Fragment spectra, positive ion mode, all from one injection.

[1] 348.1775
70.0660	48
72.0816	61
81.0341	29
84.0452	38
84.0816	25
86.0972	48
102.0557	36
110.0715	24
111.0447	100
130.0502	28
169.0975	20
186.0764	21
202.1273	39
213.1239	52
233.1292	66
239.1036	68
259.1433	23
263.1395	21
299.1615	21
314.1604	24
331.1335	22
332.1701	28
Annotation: Fragments with one fitting formula: 169.0975 C8H13N2O2+, 130.0502 C5H8NO3+, 111.0447 C6H7O2+, 110.0715 C5H8N3+, 102.0557 C4H8NO2+, 86.0972 C5H12N+, 84.0816 C5H10N+, 84.0452 C4H6NO+, 81.0341 C5H5O+, 72.0816 C4H10N+, 70.0660 C4H8N+. Possible markers: 110.0715 (histidine immonium), 86.0972 (leucine or isoleucine immonium), 84.0816 (lysine or pipecolate immonium). No confident formula. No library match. Eluted at 5.1 min.

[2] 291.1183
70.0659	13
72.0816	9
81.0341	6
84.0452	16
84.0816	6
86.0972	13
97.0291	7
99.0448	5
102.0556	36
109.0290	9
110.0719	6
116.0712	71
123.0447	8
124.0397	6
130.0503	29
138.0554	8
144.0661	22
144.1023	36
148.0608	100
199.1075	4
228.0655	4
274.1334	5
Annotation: [M+H]+ of C11H18N2O7; a weak lead is CC(O)C(=O)NC(C)C(=O)NC(CCC(=O)O)C(=O)O or something close to it. Class: Carboxylic acids and derivatives. Confidence 0.63. Eluted at 5.2 min.
Peak formulas, by exact mass: 70.0659 C4H8N+; 72.0816 C4H10N+; 81.0341 C5H5O+; 84.0452 C4H6NO+; 84.0816 C5H10N+; 86.0972 C5H12N+; 97.0291 C5H5O2+; 99.0448 C5H7O2+; 102.0556 C4H8NO2+; 109.0290 C6H5O2+; 116.0712 C5H10NO2+; 123.0447 C7H7O2+; 124.0397 C6H6NO2+; 130.0503 C5H8NO3+; 138.0554 C7H8NO2+; 144.0661 C6H10NO3+; 144.1023 C7H14NO2+; 148.0608 C5H10NO4+
Possible structures for C11H18N2O7 [M+H]+ (probability): CC(O)C(=O)NC(C)C(=O)NC(CCC(=O)O)C(=O)O: 0.63; not listed: 0.37

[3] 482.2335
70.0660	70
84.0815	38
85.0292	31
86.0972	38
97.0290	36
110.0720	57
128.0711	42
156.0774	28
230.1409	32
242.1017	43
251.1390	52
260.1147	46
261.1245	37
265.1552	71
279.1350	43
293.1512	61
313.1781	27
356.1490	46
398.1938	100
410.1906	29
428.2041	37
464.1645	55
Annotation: Neutral losses: 3 H2O to 428.2041. Fragments with one fitting formula: 156.0774 C6H10N3O2+, 128.0711 C6H10NO2+, 110.0720 C5H8N3+, 97.0290 C5H5O2+, 86.0972 C5H12N+, 85.0292 C4H5O2+, 84.0815 C5H10N+, 70.0660 C4H8N+. Possible markers: 110.0720 (histidine immonium), 86.0972 (leucine or isoleucine immonium), 84.0815 (lysine or pipecolate immonium). No confident formula. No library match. Eluted at 5.1 min.

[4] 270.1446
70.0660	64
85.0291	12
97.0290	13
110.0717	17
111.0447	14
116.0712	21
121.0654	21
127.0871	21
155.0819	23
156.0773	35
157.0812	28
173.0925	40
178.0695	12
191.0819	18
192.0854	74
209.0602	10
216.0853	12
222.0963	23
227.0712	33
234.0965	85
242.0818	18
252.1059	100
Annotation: Ion formula probably C12H20N3O4+. Possibly formed in the source. Eluted at 5.1 min.

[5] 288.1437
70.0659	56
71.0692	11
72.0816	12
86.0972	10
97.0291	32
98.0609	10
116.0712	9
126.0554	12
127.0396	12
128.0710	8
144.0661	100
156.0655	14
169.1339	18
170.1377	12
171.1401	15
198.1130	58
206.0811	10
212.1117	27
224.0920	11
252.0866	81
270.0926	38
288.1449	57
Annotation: Ion formula probably C13H22NO6+. This spectrum alone may not be enough to confirm it. Confidence 0.51. Eluted at 5.2 min.
Peak formulas, by exact mass: 97.0291 C5H5O2+; 127.0396 C6H7O3+; 156.0655 C7H10NO3+; 198.1130 C10H16NO3+ (C3H6O3 lost); 224.0920 C11H14NO4+ (C2H8O2 lost); 288.1449 C13H22NO6+ precursor

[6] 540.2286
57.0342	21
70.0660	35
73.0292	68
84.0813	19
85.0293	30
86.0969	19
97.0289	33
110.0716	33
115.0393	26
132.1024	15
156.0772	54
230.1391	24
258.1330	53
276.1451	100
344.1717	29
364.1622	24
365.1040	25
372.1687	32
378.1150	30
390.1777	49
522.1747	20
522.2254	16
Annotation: Fragments with one fitting formula: 156.0772 C6H10N3O2+, 132.1024 C6H14NO2+, 115.0393 C5H7O3+, 110.0716 C5H8N3+, 97.0289 C5H5O2+, 86.0969 C5H12N+, 85.0293 C4H5O2+, 84.0813 C5H10N+, 73.0292 C3H5O2+, 57.0342 C3H5O+. Possible markers: 110.0716 (histidine immonium), 86.0969 (leucine or isoleucine immonium), 84.0813 (lysine or pipecolate immonium). No confident formula. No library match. Eluted at 5.2 min.

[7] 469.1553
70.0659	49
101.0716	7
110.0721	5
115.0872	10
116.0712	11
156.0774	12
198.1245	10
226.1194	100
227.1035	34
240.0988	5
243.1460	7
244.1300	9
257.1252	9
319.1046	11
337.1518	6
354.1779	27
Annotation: Fragments with one fitting formula: 156.0774 C6H10N3O2+, 116.0712 C5H10NO2+, 115.0872 C5H11N2O+, 101.0716 C4H9N2O+, 70.0659 C4H8N+. Possible markers: 70.0659 (proline immonium). No confident formula. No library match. Eluted at 5.2 min.

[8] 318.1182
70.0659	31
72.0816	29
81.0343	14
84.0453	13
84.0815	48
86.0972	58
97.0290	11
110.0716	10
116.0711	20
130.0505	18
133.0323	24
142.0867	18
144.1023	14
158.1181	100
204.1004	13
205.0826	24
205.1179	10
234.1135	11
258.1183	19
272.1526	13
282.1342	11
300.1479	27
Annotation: Ion formula probably C13H20NO8+. Confidence 0.57. Eluted at 5.1 min.
Peak formulas, by exact mass: 70.0659 C4H8N+; 72.0816 C4H10N+; 81.0343 C5H5O+; 84.0453 C4H6NO+; 84.0815 C5H10N+; 86.0972 C5H12N+; 97.0290 C5H5O2+; 116.0711 C5H10NO2+; 130.0505 C5H8NO3+; 142.0867 C7H12NO2+; 144.1023 C7H14NO2+; 158.1181 C8H16NO2+

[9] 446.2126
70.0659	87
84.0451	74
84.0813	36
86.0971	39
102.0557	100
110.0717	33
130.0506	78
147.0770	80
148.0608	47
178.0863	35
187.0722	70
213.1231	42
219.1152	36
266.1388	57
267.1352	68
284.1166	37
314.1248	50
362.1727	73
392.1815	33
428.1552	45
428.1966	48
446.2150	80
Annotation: Fragments with one fitting formula: 147.0770 C5H11N2O3+, 130.0506 C5H8NO3+, 110.0717 C5H8N3+, 102.0557 C4H8NO2+, 86.0971 C5H12N+, 84.0813 C5H10N+, 84.0451 C4H6NO+, 70.0659 C4H8N+. Possible markers: 110.0717 (histidine immonium), 86.0971 (leucine or isoleucine immonium), 84.0813 (lysine or pipecolate immonium). No confident formula. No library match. Eluted at 5.1 min.

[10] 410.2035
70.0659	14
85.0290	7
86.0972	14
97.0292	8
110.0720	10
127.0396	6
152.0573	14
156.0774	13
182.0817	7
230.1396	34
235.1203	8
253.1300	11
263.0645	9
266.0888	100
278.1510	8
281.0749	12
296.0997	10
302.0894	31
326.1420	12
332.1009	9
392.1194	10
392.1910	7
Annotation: Fragments with one fitting formula: 156.0774 C6H10N3O2+, 127.0396 C6H7O3+, 110.0720 C5H8N3+, 97.0292 C5H5O2+, 86.0972 C5H12N+, 85.0290 C4H5O2+, 70.0659 C4H8N+. Formula candidates: C18H28N5O6+ (score 0.39, explains 68%). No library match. Eluted at 5.1 min.

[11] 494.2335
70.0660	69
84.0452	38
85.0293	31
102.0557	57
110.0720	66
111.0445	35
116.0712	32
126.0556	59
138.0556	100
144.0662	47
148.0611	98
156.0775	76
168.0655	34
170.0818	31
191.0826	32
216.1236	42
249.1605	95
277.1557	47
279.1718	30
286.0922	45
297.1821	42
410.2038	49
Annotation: Fragments with one fitting formula: 170.0818 C8H12NO3+, 156.0775 C6H10N3O2+, 148.0611 C5H10NO4+, 144.0662 C6H10NO3+, 138.0556 C7H8NO2+, 126.0556 C6H8NO2+, 116.0712 C5H10NO2+, 111.0445 C6H7O2+, 110.0720 C5H8N3+, 102.0557 C4H8NO2+, 85.0293 C4H5O2+, 84.0452 C4H6NO+, 70.0660 C4H8N+. Possible markers: 110.0720 (histidine immonium), 84.0452 (glutamate or glutamine fragment), 70.0660 (proline immonium). No confident formula. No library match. Eluted at 5.2 min.

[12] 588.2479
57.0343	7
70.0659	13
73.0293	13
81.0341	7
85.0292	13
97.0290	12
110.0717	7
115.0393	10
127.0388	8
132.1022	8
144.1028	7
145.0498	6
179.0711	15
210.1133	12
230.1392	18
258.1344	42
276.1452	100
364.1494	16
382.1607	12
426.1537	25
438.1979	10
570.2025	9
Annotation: Fragments with one fitting formula: 144.1028 C7H14NO2+, 132.1022 C6H14NO2+, 115.0393 C5H7O3+, 110.0717 C5H8N3+, 97.0290 C5H5O2+, 85.0292 C4H5O2+, 81.0341 C5H5O+, 70.0659 C4H8N+, 57.0343 C3H5O+. No confident formula. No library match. Eluted at 5.2 min.

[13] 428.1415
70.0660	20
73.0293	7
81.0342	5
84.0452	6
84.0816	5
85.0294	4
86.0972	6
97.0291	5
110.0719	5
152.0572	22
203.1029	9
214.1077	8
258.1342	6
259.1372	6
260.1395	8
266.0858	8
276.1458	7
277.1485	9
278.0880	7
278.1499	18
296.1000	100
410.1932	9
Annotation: C16H22N5O9+; most likely C16H21N5O9 as [M+H]+. No structure assigned. Confidence 0.82. Eluted at 5.2 min.
Peak formulas, by exact mass: 70.0660 C4H8N+; 73.0293 C3H5O2+; 81.0342 C5H5O+; 84.0452 C4H6NO+; 84.0816 C5H10N+; 85.0294 C4H5O2+; 86.0972 C5H12N+; 97.0291 C5H5O2+; 110.0719 C5H8N3+; 152.0572 C5H6N5O+; 203.1029 C8H15N2O4+; 214.1077 C10H16NO4+; 258.1342 C12H20NO5+; 278.0880 C10H16NO8+; 296.1000 C11H14N5O5+

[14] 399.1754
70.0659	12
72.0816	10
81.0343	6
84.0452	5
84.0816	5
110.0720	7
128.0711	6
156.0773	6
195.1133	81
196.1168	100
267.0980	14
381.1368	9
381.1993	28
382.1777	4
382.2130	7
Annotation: Fragments with one fitting formula: 156.0773 C6H10N3O2+, 128.0711 C6H10NO2+, 110.0720 C5H8N3+, 84.0816 C5H10N+, 81.0343 C5H5O+, 72.0816 C4H10N+, 70.0659 C4H8N+. No confident formula. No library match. Eluted at 5.1 min.

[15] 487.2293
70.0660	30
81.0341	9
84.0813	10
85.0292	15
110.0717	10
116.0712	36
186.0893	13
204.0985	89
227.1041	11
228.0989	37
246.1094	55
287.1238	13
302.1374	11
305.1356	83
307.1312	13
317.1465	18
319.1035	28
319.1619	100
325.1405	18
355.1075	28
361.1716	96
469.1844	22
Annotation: Fragments with one fitting formula: 116.0712 C5H10NO2+, 110.0717 C5H8N3+, 85.0292 C4H5O2+, 84.0813 C5H10N+, 81.0341 C5H5O+. No confident formula. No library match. Eluted at 5.1 min.

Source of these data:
Source given for the study: cereal vinegar sediment (food)
Instrument: Q Exactive HF-X
Extract: 80% methanol
Method: positive mode, HSS T3, Q Exactive HF-X
Material: cereal vinegar sediment
Title: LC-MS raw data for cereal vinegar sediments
Tags: cereal vinegar sediment, LC-MS
Accession: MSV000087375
